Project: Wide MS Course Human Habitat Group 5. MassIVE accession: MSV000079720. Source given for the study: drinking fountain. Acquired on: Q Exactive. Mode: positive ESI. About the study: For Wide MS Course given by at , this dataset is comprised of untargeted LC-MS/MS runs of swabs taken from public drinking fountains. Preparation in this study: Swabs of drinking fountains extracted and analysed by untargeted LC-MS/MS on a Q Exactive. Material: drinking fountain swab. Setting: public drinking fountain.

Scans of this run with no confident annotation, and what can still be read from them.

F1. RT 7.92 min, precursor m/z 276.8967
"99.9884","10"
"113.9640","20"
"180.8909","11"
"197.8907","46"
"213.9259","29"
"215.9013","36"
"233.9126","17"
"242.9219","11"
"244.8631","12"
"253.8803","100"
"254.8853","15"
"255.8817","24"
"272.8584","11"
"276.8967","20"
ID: Reads as inorganic or metal-containing ion.

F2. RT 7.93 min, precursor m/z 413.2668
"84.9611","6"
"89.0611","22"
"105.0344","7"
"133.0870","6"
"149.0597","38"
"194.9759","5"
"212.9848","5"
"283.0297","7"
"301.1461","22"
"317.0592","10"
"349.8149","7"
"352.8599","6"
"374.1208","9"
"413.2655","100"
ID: Composition C24H38NaO4+; not identified further. A better scan would help confirm this.

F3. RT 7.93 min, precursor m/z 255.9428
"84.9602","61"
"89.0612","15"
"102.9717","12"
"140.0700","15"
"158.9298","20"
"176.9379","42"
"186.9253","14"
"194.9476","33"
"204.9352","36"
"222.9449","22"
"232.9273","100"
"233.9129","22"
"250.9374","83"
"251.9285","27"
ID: Reads as inorganic or metal-containing ion.
